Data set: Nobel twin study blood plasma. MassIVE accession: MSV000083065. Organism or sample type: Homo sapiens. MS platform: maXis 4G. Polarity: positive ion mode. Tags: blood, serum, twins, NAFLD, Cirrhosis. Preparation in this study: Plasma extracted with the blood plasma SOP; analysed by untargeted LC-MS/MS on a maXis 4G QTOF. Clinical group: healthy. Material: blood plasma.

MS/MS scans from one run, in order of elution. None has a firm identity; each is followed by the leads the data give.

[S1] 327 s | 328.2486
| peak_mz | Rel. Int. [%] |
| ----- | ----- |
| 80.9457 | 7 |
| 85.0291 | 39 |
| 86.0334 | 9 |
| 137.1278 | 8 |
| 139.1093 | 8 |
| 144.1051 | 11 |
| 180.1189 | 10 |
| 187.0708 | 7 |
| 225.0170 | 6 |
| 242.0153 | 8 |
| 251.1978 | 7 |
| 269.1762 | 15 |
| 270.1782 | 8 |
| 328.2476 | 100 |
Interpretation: Best ion formula, uncertain: C18H34NO4+.

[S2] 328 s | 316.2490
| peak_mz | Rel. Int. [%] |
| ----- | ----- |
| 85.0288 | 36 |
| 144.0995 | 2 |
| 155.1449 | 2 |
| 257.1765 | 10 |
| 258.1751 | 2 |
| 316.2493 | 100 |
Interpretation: Composition C17H34NO4+; not identified further. A better scan would help confirm this.
Fragment ions: m/z 85.0288 C4H5O2+; m/z 316.2493 C17H34NO4+ precursor

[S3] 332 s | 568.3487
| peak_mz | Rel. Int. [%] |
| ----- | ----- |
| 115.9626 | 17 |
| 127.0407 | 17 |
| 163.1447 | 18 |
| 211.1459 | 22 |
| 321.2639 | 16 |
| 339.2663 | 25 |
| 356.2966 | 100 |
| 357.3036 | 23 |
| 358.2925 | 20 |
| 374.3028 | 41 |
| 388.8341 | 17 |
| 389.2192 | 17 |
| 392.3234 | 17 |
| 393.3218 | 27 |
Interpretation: Composition C30H50NO9+; not identified further.

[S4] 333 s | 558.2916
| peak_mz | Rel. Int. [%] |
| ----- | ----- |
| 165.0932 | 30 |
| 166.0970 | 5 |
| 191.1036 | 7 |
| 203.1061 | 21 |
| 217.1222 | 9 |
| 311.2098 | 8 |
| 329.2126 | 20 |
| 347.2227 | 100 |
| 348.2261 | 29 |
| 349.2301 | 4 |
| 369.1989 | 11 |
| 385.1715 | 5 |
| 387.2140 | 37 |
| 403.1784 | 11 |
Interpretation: C27H44NO11+; most likely C27H40O11 as [M+NH4]+. No structure assigned.
Fragment ions: m/z 203.1061 C13H15O2+; m/z 217.1222 C14H17O2+; m/z 347.2227 C21H31O4+; m/z 385.1715 C15H29O11+

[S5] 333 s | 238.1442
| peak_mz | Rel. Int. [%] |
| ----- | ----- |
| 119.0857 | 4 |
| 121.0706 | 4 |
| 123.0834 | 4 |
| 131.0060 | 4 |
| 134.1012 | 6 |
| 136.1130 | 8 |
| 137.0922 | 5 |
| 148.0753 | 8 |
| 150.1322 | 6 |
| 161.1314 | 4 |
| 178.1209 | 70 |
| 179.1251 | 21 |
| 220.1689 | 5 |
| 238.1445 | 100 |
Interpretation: Composition C13H20NO3+; not identified further. A better scan would help confirm this.

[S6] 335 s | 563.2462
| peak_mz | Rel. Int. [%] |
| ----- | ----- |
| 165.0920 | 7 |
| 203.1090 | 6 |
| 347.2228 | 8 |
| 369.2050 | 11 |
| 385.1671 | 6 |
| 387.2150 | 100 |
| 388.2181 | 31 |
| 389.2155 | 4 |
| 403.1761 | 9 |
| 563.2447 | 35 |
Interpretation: C27H40NaO11+; most likely C27H40O11 as [M+Na]+. No structure assigned.
Fragment ions: m/z 165.0920 C10H13O2+; m/z 347.2228 C21H31O4+; m/z 387.2150 C21H32NaO5+; m/z 389.2155 C17H34NaO8+; m/z 403.1761 C22H27O7+; m/z 563.2447 C27H40NaO11+ precursor

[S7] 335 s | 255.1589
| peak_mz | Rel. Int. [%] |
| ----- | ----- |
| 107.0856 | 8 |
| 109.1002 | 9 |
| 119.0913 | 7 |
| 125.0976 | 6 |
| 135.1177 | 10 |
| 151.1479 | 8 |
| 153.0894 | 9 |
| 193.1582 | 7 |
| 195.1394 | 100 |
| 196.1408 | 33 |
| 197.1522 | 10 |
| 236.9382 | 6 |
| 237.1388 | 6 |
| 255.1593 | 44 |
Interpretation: Composition C14H23O4+; not identified further. A better scan would help confirm this.

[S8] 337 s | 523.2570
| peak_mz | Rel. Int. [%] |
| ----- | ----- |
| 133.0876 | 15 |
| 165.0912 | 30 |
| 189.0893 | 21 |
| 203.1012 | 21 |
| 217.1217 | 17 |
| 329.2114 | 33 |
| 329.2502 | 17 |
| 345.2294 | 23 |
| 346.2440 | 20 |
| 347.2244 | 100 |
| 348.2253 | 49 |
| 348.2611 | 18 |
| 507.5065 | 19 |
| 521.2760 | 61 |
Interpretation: Mass differences fit C6H8O6 to 347.2244. Small ions: 165.0912 C10H13O2+.

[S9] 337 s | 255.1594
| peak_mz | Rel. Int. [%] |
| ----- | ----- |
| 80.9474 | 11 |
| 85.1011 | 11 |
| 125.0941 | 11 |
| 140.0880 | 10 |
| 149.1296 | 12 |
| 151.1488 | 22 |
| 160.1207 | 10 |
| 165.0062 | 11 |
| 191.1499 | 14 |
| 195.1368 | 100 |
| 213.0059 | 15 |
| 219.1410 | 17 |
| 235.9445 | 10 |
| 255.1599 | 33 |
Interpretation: Best ion formula, uncertain: C14H23O4+. A better scan would help confirm this.

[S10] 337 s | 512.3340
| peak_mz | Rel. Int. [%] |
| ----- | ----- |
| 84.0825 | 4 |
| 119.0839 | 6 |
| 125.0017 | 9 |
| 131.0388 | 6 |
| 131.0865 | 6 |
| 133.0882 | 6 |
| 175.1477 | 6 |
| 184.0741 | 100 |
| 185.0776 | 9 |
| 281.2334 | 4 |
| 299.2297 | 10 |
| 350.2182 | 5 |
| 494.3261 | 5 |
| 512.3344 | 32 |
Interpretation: C24H51NO8P+; most likely C24H50NO8P as [M+H]+. No structure assigned. A better scan would help confirm this.
Fragment ions: m/z 131.0865 C10H11+; m/z 175.1477 C13H19+; m/z 184.0741 C5H15NO4P+; m/z 494.3261 C24H49NO7P+; m/z 512.3344 C24H51NO8P+ precursor

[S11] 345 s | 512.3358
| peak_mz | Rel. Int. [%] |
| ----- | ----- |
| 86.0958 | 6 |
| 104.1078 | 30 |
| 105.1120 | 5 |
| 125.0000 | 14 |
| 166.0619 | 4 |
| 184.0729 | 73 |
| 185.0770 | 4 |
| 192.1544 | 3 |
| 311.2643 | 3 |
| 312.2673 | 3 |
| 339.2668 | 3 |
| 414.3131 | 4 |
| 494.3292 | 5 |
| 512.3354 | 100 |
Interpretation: A weak lead: LPC 16:0;O, C24H50NO8P, [M+H]+.
Fragment ions: m/z 86.0958 C5H12N+; m/z 104.1078 C5H14NO+; m/z 125.0000 C2H6O4P+; m/z 184.0729 C5H15NO4P+; m/z 339.2668 C17H40O4P+; m/z 414.3131 C23H45NO3P+; m/z 512.3354 C24H51NO8P+ precursor

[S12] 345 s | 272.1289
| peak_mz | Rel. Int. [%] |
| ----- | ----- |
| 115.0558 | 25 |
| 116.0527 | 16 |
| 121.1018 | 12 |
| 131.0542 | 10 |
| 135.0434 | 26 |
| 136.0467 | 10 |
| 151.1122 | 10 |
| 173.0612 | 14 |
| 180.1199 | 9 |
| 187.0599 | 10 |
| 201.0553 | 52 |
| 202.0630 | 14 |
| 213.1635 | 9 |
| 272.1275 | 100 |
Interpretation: [M+H]+ of C16H17NO3; best candidate, uncertain: Piperyline, O=C(C=CC=Cc1ccc2c(c1)OCO2)N1CCCC1.

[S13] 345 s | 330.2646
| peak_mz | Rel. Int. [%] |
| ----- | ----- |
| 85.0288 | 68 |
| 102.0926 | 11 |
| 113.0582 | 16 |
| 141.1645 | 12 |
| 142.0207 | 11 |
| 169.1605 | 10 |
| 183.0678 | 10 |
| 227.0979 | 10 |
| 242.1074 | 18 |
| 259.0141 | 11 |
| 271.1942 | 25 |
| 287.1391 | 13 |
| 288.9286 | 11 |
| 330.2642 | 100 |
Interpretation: Best ion formula, uncertain: C18H36NO4+.

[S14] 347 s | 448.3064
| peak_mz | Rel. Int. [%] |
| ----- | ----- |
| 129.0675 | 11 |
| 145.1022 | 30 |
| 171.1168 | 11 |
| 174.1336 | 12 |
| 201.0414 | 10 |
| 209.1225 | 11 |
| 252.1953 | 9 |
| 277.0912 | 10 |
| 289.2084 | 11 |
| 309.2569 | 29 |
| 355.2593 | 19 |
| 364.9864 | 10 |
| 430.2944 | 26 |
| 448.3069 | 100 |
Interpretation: Best ion formula, uncertain: C26H42NO5+.

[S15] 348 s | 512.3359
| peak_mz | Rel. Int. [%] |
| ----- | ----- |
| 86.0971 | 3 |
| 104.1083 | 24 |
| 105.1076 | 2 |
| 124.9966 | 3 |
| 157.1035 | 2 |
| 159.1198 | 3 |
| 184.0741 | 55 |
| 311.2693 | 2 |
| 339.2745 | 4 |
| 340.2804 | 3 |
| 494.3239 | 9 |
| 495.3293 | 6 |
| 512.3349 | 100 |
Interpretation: Composition C24H51NO8P+; not identified further. A better scan would help confirm this.
Fragment ions: m/z 86.0971 C5H12N+; m/z 184.0741 C5H15NO4P+; m/z 494.3239 C24H49NO7P+; m/z 512.3349 C24H51NO8P+ precursor

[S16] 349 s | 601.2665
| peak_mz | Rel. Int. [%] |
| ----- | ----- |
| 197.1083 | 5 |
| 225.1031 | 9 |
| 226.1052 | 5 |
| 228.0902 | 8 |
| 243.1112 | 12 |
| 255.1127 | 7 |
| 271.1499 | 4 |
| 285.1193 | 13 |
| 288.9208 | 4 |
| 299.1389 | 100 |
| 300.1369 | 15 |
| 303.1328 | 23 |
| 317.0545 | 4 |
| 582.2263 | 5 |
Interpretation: C33H37N4O7+; most likely C33H36N4O7 as [M+H]+. No structure assigned.
Fragment ions: m/z 197.1083 C13H13N2+; m/z 225.1031 C14H13N2O+; m/z 243.1112 C11H17NO5+•; m/z 255.1127 C15H15N2O2+; m/z 271.1499 C9H23N2O7+; m/z 285.1193 C11H17N4O5+; m/z 299.1389 C17H19N2O3+; m/z 300.1369 C19H16N4+•

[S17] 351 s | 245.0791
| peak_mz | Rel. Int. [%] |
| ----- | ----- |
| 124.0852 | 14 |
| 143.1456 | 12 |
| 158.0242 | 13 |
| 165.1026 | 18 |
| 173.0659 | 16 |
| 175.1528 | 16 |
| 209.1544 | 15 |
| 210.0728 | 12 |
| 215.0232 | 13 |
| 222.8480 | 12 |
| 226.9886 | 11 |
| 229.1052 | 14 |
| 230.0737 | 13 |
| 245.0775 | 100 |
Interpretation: Best ion formula, uncertain: C12H14NaO4+. A better scan would help confirm this. Much of the strong signal is not assigned to this ion.

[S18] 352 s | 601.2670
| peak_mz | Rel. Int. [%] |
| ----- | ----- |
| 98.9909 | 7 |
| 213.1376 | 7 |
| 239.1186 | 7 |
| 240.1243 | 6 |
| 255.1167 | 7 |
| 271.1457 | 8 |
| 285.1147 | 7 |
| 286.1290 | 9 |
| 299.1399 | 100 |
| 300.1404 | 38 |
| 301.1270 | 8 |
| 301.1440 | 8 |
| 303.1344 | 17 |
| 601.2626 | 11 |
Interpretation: C33H37N4O7+; most likely C33H36N4O7 as [M+H]+. No structure assigned. Likely class: Tetrapyrroles and derivatives. A better scan would help confirm this.
Candidates for C33H36N4O7 [M+H]+, with the chance of each: C=CC1=C(C)C(=Cc2[nH]c(Cc3[nH]c(C4OC45NC(=O)C(C)=C5C=C)c(C)c3CCC(=O)O)c(CCC(=O)O)c2C)NC1=O 0.05; C=CC1=C(C)C(=Cc2[nH]c(Cc3[nH]c(C=C4NC(=O)C(C)=C4C4CO4)c(C)c3CCC(=O)O)c(CCC(=O)O)c2C)NC1=O (in silico) 0.04; C=CC1=C(C)C(=O)NC1=Cc1[nH]c(Cc2[nH]c(C3OC34NC(=O)C(C=C)=C4C)c(C)c2CCC(=O)O)c(CCC(=O)O)c1C 0.04; none of these 0.87
Fragment ions: m/z 239.1186 C15H15N2O+; m/z 255.1167 C20H15+; m/z 286.1290 C13H20NO6+; m/z 299.1399 C17H19N2O3+; m/z 303.1344 C16H19N2O4+; m/z 601.2626 C33H37N4O7+ precursor

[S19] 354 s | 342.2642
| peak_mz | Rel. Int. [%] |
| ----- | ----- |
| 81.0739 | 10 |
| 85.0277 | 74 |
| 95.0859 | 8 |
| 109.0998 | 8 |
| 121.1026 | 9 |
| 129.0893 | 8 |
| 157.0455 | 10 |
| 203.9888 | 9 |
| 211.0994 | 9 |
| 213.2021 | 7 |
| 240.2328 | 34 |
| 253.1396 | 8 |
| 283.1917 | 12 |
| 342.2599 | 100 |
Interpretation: Mass differences fit C3H9N to 283.1917. Small ions: 95.0859 C7H11+.

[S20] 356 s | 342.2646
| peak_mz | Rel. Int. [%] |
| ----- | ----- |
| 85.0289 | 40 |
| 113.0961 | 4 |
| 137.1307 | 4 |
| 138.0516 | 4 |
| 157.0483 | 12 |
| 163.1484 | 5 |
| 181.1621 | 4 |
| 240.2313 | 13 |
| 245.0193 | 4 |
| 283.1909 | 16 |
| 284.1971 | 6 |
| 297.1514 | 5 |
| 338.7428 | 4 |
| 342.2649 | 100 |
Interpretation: Best ion formula, uncertain: C19H36NO4+.
Fragment ions: m/z 85.0289 C4H5O2+; m/z 113.0961 C7H13O+; m/z 163.1484 C12H19+; m/z 283.1909 C16H27O4+; m/z 342.2649 C19H36NO4+ precursor

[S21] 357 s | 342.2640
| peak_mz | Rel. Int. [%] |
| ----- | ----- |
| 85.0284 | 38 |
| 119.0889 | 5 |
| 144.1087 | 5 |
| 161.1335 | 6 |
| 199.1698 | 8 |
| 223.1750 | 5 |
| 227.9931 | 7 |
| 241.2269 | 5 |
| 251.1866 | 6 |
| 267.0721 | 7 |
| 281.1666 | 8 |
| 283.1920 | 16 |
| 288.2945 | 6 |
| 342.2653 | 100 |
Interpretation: Composition C19H36NO4+; not identified further.

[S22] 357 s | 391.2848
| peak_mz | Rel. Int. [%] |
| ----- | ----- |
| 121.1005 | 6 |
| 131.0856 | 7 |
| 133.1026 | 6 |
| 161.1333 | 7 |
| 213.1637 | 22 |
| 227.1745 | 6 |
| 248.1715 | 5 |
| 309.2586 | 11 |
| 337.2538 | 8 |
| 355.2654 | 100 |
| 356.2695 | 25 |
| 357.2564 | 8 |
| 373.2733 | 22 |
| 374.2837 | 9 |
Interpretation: Composition C24H39O4+; not identified further. A better scan would help confirm this.

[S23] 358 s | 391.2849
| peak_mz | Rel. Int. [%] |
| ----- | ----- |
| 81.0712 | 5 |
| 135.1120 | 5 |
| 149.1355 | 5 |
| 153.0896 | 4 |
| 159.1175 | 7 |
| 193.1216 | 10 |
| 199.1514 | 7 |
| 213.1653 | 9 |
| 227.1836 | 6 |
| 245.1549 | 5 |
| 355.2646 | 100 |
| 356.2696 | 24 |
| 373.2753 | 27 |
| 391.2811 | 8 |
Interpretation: [M+H-H2O]+ of C24H40O5; probably cholic acid, CC(CCC(=O)O)C1CCC2C3C(O)CC4CC(O)CCC4(C)C3CC(O)C12C or a near isomer.
Candidates, with the chance of each: cholic acid, CC(CCC(=O)O)C1CCC2C3C(O)CC4CC(O)CCC4(C)C3CC(O)C12C as [M+H-H2O]+ 0.26; CC(CCC(=O)O)C1CCC2C3CCC4CC(O)CCC4(C)C34OC4CC12C as [M+H]+ 0.04; 3beta-Hydroxy-11-oxo-5beta-cholan-24-oic Acid, CC(CCC(=O)O)C1CCC2C3CCC4CC(O)CCC4(C)C3C(=O)CC12C as [M+H]+ 0.04; CC(CCC(=O)O)C1CCC2C3C(O)CC4CC(O)CCC4(C)C3C(O)CC12C as [M+H-H2O]+ 0.04; 3alpha,12alpha,15alpha-Trihydroxy-5beta-cholan-24-oic Acid, CC(CCC(=O)O)C1CC(O)C2C3CCC4CC(O)CCC4(C)C3CC(O)C12C as [M+H-H2O]+ 0.04; none of these 0.58
Fragment ions: m/z 159.1175 C12H15+; m/z 193.1216 C12H17O2+; m/z 355.2646 C24H35O2+; m/z 391.2811 C24H39O4+ precursor

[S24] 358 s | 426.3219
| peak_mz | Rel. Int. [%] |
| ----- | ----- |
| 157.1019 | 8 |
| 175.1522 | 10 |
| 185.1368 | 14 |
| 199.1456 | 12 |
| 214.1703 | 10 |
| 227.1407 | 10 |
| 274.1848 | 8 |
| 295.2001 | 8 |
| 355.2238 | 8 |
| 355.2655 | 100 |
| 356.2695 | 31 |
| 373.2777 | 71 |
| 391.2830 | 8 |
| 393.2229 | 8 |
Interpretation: Composition C24H44NO5+; not identified further.

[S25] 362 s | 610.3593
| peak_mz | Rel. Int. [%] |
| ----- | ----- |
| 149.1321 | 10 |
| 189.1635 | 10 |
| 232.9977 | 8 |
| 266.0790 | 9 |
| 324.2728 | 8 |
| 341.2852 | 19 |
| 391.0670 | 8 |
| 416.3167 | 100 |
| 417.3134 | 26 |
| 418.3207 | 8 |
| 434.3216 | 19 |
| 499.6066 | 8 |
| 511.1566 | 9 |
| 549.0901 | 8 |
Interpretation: C32H52NO10+; most likely C32H51NO10 as [M+H]+. No structure assigned.
Candidates for C32H51NO10 [M+H]+, with the chance of each: CC(CCC(=O)NCC(=O)O)C1CCC2C3CCC4CC(OC5OC(C(=O)O)C(O)C(O)C5O)CCC4(C)C3CCC12C 0.32; none of these 0.68
Fragment ions: m/z 149.1321 C11H17+; m/z 189.1635 C14H21+; m/z 341.2852 C24H37O+; m/z 416.3167 C26H42NO3+

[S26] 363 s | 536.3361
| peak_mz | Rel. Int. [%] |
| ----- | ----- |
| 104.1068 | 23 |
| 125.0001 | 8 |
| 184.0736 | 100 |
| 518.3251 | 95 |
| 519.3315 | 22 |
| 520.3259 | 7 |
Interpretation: C26H51NO8P+; most likely C26H50NO8P as [M+H]+. No structure assigned.
Fragment ions: m/z 104.1068 C5H14NO+; m/z 125.0001 C2H6O4P+; m/z 184.0736 C5H15NO4P+; m/z 518.3251 C26H49NO7P+

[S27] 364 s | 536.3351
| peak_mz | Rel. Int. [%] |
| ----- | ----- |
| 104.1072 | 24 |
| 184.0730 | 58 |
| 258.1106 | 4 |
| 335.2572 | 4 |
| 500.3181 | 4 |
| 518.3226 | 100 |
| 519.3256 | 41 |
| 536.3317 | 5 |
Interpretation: Best ion formula, uncertain: C26H51NO8P+.

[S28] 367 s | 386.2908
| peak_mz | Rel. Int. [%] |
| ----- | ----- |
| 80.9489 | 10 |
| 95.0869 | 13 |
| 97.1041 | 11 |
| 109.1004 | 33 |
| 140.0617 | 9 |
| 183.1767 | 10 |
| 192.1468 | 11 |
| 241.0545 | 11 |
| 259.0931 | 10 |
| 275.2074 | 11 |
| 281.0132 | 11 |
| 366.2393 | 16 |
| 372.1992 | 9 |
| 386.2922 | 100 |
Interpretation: Best ion formula, uncertain: C21H40NO5+. A better scan would help confirm this.

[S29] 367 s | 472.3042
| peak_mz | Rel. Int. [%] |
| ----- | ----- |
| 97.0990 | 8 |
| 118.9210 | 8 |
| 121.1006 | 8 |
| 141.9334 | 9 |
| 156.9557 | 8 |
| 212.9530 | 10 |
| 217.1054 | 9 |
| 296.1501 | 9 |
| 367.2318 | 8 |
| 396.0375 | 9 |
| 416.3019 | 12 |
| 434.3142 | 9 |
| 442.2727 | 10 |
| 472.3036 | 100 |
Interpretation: Best ion formula, uncertain: C26H43NNaO5+. A better scan would help confirm this.
